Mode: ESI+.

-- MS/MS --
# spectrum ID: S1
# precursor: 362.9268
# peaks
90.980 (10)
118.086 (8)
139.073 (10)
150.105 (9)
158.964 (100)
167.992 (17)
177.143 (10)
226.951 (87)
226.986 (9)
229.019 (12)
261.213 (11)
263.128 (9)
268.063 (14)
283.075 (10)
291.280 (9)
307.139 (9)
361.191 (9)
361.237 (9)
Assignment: Low-mass fragments fit 118.086 C5H12NO2+. Retention time: 16.2 min.

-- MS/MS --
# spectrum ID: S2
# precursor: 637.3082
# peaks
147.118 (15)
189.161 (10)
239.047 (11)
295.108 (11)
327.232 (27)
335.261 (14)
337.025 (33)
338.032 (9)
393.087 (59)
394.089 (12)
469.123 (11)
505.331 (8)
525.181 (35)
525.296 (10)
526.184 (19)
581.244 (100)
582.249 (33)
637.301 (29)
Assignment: Precursor loses C4H8 to 581.244. Retention time: 12.3 min.

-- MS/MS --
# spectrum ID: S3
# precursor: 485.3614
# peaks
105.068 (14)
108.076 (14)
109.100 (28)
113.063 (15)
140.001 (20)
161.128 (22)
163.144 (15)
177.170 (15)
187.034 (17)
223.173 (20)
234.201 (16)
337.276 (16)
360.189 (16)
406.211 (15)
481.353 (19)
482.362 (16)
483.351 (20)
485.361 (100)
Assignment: Tentative composition C31H49O4+. Some main peaks are unassigned, so the spectrum may be mixed. Retention time: 11.1 min.

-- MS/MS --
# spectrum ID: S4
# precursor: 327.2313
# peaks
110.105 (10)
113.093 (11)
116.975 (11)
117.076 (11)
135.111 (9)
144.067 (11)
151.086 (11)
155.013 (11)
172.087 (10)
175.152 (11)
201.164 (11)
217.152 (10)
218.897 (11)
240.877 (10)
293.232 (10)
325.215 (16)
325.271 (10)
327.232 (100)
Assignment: Tentative composition C22H31O2+. This scan alone may not settle the call. Retention time: 12.0 min.

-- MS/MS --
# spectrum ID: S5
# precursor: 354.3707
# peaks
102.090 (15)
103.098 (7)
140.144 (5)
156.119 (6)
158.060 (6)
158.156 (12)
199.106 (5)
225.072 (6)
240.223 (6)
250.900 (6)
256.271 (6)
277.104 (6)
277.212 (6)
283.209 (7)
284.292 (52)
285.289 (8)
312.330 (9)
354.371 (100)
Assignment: Tentative composition C23H48NO+. This scan alone may not settle the call. Retention time: 13.9 min.

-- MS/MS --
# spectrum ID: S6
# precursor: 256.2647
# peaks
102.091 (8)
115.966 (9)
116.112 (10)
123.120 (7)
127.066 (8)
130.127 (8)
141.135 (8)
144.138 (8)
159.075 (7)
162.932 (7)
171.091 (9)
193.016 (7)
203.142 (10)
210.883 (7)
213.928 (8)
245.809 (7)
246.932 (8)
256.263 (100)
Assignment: Tentative composition C16H34NO+. This spectrum alone may not be enough to confirm it. Retention time: 11.4 min.

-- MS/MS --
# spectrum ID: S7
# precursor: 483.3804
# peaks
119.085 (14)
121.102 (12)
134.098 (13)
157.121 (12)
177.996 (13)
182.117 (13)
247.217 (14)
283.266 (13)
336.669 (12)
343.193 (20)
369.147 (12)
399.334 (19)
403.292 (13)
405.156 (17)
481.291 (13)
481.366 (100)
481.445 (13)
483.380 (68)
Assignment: Low-mass fragments fit 121.102 C9H13+. Ranked ion formulas (unconfirmed): C27H51N2O5+ 0.14. Retention time: 11.9 min.

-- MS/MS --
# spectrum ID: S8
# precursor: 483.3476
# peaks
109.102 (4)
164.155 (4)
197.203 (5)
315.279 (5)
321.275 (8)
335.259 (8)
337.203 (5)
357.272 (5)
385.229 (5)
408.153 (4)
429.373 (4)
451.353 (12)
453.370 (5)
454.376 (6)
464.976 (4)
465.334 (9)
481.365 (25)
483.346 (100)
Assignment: Tentative composition C31H47O4+. Retention time: 12.0 min.

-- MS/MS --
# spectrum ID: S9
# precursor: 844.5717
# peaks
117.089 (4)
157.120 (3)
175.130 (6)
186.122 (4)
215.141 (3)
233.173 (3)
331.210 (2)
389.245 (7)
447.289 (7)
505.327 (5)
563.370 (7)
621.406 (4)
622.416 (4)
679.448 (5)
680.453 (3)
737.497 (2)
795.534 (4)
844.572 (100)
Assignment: Not annotated. Retention time: 14.1 min.

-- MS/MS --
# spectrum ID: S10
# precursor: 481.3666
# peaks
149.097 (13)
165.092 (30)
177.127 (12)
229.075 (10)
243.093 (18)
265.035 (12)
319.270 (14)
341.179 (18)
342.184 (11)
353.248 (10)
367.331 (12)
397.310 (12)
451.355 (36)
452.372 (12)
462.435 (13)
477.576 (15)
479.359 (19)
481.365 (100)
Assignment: Precursor loses CH2O to 451.355. Low-mass fragments fit 165.092 C10H13O2+. Retention time: 11.2 min.

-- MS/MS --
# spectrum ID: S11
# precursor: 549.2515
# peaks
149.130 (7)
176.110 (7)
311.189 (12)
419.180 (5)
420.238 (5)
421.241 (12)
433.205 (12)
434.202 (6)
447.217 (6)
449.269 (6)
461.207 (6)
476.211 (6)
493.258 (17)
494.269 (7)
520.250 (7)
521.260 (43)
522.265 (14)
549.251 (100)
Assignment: Unknown. Retention time: 11.6 min.

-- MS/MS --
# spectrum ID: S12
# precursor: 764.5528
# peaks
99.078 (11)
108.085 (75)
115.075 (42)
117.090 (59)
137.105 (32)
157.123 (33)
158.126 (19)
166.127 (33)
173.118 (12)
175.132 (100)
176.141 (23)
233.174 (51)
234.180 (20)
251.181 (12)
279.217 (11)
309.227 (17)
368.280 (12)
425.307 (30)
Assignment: Low-mass fragments fit 173.118 C9H17O3+, 157.123 C9H17O2+. Retention time: 13.6 min.

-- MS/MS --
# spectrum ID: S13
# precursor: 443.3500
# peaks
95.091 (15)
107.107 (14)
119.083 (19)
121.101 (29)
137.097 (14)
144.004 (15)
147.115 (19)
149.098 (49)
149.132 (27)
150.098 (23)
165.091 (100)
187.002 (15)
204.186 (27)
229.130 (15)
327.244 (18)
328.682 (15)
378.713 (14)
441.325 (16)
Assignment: Tentative composition C29H47O3+. This scan alone may not settle the call. Some main peaks are unassigned, so the spectrum may be mixed. Retention time: 11.1 min.

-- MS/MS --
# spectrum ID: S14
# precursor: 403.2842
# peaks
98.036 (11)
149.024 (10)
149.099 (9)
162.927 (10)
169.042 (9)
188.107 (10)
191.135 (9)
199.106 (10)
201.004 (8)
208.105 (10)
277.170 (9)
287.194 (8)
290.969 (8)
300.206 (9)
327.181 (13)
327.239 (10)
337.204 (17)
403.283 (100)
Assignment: Tentative composition C25H39O4+. This scan alone may not settle the call. Retention time: 12.0 min.

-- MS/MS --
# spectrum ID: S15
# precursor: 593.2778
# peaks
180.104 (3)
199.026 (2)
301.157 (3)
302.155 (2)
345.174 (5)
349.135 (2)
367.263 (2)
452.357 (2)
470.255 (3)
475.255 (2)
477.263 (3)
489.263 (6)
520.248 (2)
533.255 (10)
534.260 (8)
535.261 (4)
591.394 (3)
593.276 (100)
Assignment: Tentative composition C35H37N4O5+. This scan alone may not settle the call. Retention time: 12.2 min.

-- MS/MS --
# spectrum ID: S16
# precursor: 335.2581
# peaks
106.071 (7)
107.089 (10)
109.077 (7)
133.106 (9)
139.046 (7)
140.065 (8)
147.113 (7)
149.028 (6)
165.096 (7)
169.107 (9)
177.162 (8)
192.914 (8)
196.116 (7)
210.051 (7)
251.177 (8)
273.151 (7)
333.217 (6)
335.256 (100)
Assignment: Tentative composition C21H35O3+. Retention time: 12.3 min.

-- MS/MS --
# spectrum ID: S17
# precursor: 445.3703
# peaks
109.102 (13) C8H13+
126.096 (9)
135.078 (13)
137.095 (11)
149.098 (51)
157.104 (8)
163.110 (9)
165.092 (100) C10H13O2+
165.129 (11)
166.096 (10)
175.113 (12)
177.089 (12)
191.106 (18) C12H15O2+
203.108 (13) C13H15O2+
205.126 (9)
206.125 (10)
208.068 (8)
340.213 (8)
Assignment: Tentative composition C29H49O3+. This scan alone may not settle the call. (p = 0.75). Retention time: 12.4 min.

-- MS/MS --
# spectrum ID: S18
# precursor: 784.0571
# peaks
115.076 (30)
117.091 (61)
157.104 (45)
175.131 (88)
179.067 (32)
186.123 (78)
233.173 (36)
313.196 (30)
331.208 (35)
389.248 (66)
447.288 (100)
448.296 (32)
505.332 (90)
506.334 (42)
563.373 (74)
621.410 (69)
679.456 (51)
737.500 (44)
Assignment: Low-mass fragments fit 115.076 C6H11O2+. Retention time: 13.6 min.

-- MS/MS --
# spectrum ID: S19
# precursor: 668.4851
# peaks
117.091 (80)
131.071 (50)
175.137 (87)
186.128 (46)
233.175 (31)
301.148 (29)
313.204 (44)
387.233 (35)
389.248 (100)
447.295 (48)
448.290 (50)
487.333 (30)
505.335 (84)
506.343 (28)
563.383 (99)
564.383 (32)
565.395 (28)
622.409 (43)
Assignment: Low-mass fragments fit 131.071 C6H11O3+, 117.091 C6H13O2+. Retention time: 12.6 min.

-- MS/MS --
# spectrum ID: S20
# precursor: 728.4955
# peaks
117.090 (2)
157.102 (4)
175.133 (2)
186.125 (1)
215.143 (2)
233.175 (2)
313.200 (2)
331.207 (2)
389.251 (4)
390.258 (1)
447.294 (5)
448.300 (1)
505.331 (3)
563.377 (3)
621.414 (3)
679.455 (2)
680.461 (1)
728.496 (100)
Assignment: Low-mass fragments fit 157.102 C12H13+. Retention time: 13.2 min.

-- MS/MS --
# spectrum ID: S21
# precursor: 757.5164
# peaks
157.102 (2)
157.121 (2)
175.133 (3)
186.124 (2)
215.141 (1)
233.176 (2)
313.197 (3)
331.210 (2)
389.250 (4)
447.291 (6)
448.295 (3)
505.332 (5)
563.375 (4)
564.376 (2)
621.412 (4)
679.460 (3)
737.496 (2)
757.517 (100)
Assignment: Low-mass fragments fit 157.102 C12H13+. Retention time: 13.4 min.

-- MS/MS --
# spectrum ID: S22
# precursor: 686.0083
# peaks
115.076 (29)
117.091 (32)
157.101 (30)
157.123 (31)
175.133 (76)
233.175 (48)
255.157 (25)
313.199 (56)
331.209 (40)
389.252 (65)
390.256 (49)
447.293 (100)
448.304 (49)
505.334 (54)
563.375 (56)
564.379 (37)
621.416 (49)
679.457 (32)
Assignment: Low-mass fragments fit 157.101 C12H13+, 115.076 C6H11O2+. Retention time: 12.9 min.

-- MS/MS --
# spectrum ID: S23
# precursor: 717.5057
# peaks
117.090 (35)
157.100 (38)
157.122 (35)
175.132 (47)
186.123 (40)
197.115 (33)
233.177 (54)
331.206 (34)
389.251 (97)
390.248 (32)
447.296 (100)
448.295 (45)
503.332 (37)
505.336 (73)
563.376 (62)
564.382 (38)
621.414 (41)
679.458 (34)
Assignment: Unassigned. Retention time: 13.1 min.

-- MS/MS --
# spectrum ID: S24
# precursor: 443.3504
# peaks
96.093 (4)
111.121 (4)
123.043 (4)
137.093 (7)
143.083 (7)
147.086 (5)
149.097 (14)
161.132 (5) C12H17+
163.148 (6) C12H19+
165.092 (100) C10H13O2+
166.093 (13)
203.179 (7) C15H23+
207.122 (4)
235.163 (6)
302.351 (4)
359.235 (7)
363.194 (4)
441.292 (6)
Assignment: Tentative composition C29H47O3+. This scan alone may not settle the call. (p = 0.75). Retention time: 11.0 min.
Candidates for C29H48O4 [M+H-H2O]+, with the chance of each: 0.11 13'-carboxy-alpha-tocopherol, Cc1c(C)c2c(c(C)c1O)CCC(C)(CCCC(C)CCCC(C)CCCC(C)C(=O)O)O2; 0.89 something else

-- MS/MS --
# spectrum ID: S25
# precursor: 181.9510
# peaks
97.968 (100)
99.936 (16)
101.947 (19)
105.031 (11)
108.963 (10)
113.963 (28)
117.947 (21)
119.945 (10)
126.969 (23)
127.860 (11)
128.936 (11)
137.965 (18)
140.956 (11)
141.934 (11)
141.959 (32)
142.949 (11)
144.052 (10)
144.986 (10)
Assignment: Reads as inorganic or metal-containing ion. This scan alone may not settle the call. (p = 0.78). Retention time: 16.4 min.

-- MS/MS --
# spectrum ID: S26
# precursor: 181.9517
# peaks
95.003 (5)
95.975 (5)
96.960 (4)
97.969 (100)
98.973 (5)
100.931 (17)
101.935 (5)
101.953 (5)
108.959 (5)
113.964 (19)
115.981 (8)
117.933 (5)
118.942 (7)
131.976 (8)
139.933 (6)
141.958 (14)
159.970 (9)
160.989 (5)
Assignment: Reads as inorganic or metal-containing ion. (p = 0.80). Retention time: 16.8 min.

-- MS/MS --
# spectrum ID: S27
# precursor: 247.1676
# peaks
107.062 (10)
108.065 (4)
124.088 (100) C6H10N3+ (C6H9N3 lost)
125.089 (7)
148.087 (38) C8H10N3+ (C4H9N3 lost)
149.089 (3)
165.114 (13) C8H13N4+ (C4H6N2 lost)
189.112 (5)
Assignment: Tentative composition C12H19N6+. This scan alone may not settle the call. (p = 0.82). Retention time: 16.2 min.

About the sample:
Sample origin: Homo sapiens
MS platform: maXis
Study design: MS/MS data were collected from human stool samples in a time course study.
Method: maXis instrument, MS/MS
Material: stool
Study: Human Stool Study from Human Stool
MassIVE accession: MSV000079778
